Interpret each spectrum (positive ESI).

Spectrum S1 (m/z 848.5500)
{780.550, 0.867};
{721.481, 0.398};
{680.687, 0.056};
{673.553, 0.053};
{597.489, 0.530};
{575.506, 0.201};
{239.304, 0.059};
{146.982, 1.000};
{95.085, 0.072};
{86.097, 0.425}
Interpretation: Low-mass fragments fit 95.085 C7H11+, 86.097 C5H12N+. Often a marker: 86.097 (leucine or isoleucine immonium); isomers are possible. Retention time: 305 s.

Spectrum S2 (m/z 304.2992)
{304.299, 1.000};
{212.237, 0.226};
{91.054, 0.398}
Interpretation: [M]+ of C21H38N: Benzododecinium, CCCCCCCCCCCC[N+](C)(C)Cc1ccccc1, or an isomer much like it. Likely class: Benzene and substituted derivatives. Retention time: 307 s.
Annotated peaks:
  91.054 C7H7+
  212.237 C14H30N+ (loss of C7H8)
  304.299 C21H38N+ precursor
Chance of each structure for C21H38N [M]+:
  0.97 Benzododecinium, CCCCCCCCCCCC[N+](C)(C)Cc1ccccc1
  0.03 none of these

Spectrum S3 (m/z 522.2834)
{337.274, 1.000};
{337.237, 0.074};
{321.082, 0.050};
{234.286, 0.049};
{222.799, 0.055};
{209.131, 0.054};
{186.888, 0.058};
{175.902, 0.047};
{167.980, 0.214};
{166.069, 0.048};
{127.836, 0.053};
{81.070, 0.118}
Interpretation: The ion is C24H45NO9P+. Likely class: Glycerophospholipids. A better scan would help confirm this. Retention time: 298 s.
Annotated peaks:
  81.070 C6H9+
  209.131 C9H22O3P+
  337.237 C20H33O4+
  337.274 C21H37O3+

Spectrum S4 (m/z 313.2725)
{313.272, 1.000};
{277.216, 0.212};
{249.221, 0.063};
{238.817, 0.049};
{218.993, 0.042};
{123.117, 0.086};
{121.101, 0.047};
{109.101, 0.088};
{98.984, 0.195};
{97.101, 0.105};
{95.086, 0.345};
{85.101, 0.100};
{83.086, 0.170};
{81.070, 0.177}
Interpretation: Tentative composition C19H37O3+. Retention time: 310 s.
Annotated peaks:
  81.070 C6H9+
  83.086 C6H11+
  85.101 C6H13+
  95.086 C7H11+
  97.101 C7H13+
  109.101 C8H13+
  121.101 C9H13+
  123.117 C9H15+
  249.221 C17H29O+ (loss of C2H8O2)
  313.272 C19H37O3+ precursor

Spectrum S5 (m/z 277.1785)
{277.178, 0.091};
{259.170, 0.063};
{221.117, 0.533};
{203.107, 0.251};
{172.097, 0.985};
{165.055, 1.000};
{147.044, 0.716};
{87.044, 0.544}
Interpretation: [M+H]+ of C17H24O3, probably 3,5-Di-tert-butyl-4-hydroxycinnamic acid, (E)-, CC(C)(C)c1cc(C=CC(=O)O)cc(C(C)(C)C)c1O. Likely class: Cinnamic acids and derivatives. Retention time: 304 s.
Annotated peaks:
  87.044 C4H7O2+
  147.044 C9H7O2+ coumaroyl acylium
  165.055 C9H9O3+
  203.107 C13H15O2+ (loss of C4H10O)
  221.117 C13H17O3+ from *c1cc(C=CC(=O)O)cc(C(C)(C)C)c1O
  259.170 C17H23O2+ (loss of H2O)
  277.178 C17H25O3+ precursor
Chance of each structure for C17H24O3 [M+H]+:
  0.71 3,5-Di-tert-butyl-4-hydroxycinnamic acid, (E)-, CC(C)(C)c1cc(C=CC(=O)O)cc(C(C)(C)C)c1O
  0.29 none of these

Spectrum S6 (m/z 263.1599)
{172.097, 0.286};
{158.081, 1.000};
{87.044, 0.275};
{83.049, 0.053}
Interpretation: Tentative composition C11H23N2O5+. Retention time: 303 s.
Annotated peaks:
  83.049 C5H7O+
  87.044 C4H7O2+
  158.081 C7H12NO3+
  172.097 C8H14NO3+ (loss of C3H9NO2)
Chance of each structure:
  0.06 NCCOCCOCCNC(=O)CCCC(=O)O as [M+H]+
  0.06 2-(butanoylamino)-5-ethoxy-5-oxopentanoic acid, CCCC(=O)NC(CCC(=O)OCC)C(=O)O as [M+NH4]+
  0.88 none of these

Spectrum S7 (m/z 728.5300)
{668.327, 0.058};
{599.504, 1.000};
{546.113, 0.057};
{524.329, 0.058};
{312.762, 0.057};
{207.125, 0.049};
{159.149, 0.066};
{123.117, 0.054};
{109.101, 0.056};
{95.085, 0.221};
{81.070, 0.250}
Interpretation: Low-mass fragments fit 123.117 C9H15+, 109.101 C8H13+, 95.085 C7H11+, 81.070 C6H9+. Retention time: 306 s.

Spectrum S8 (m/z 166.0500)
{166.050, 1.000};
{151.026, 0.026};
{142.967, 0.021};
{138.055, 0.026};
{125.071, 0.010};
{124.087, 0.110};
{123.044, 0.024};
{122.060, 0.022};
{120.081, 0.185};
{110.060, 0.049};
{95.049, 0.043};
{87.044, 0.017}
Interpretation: Ion C8H8NO3+, likely [M+H]+ of C8H7NO3; structure open. Retention time: 305 s.

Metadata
Organism or sample type: Zea mays, Bacillus subtilis
Mass spectrometer: Q-Exactive
Preparation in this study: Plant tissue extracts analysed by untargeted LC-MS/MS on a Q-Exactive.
This injection: time: time point T4; material: root
Title: Corn Time Laps II
